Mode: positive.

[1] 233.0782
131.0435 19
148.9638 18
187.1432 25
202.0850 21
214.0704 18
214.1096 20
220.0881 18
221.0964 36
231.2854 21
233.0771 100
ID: Ion formula probably C11H14NaO4+. This ion alone may not settle the call. Some main peaks are unassigned, so the spectrum may be mixed. RT = 213 s

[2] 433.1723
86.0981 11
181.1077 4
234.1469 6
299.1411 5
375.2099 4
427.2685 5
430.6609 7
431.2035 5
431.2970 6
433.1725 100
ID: Ion formula C23H26N2NaO5+; adduct and structure open. This ion alone may not settle the call. RT = 236 s

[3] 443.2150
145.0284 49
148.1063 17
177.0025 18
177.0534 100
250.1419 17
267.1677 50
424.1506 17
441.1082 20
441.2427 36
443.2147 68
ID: Ion formula probably C24H31N2O6+. Estimated probability 0.60. RT = 230 s.
Peaks:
  145.0284 = C9H5O2+
  177.0534 = C10H9O3+
  250.1419 = C14H20NO3+
  267.1677 = C14H23N2O3+
  443.2147 = C24H31N2O6+ (precursor)

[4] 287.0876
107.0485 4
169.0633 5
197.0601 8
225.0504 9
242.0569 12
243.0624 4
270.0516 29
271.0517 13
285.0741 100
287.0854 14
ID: Likely formula C16H14O5 ([M+H]+, ion C16H15O5+). RT = 234 s

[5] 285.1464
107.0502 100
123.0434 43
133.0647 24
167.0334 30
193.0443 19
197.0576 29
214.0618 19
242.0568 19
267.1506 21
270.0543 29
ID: Ion formula C18H21O3+; adduct and structure open. This scan alone may not settle the call. RT = 233 s

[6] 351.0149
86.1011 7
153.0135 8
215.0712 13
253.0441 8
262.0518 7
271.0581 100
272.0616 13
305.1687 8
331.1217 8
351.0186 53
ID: Ion formula probably C15H11O8S+. This scan alone may not settle the call. Estimated probability 0.78. RT = 218 s.
Peaks:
  215.0712 = C13H11O3+
  271.0581 = C15H11O5+
  351.0186 = C15H11O8S+ (precursor)

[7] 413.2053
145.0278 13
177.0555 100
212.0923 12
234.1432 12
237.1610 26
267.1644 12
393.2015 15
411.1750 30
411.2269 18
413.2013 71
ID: Ion formula probably C23H29N2O5+. Estimated probability 0.59. RT = 221 s.
Peaks:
  145.0278 = C9H5O2+
  177.0555 = C10H9O3+
  212.0923 = C10H14NO4+
  413.2013 = C23H29N2O5+ (precursor)

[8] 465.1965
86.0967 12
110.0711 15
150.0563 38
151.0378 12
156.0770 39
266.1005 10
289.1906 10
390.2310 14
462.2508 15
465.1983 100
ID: Likely formula C24H30N2O6 ([M+Na]+, ion C24H30N2NaO6+). This ion alone may not settle the call. Estimated probability 0.75. RT = 230 s.
Peaks:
  86.0967 = C5H12N+
  151.0378 = C8H7O3+
  156.0770 = C9H11NNa+
  465.1983 = C24H30N2NaO6+ (precursor)

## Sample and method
Organism or sample type: Mus musculus
MS platform: maXis
Preparation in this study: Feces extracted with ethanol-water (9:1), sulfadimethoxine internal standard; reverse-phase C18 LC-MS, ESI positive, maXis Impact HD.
Strain: C57Bl/6
Treatment: normal chow diet
Method: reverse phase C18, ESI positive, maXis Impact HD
Time: 6 months
Extract: ethanol-water (9:1)
Material: feces
Antibiotics: none
Study: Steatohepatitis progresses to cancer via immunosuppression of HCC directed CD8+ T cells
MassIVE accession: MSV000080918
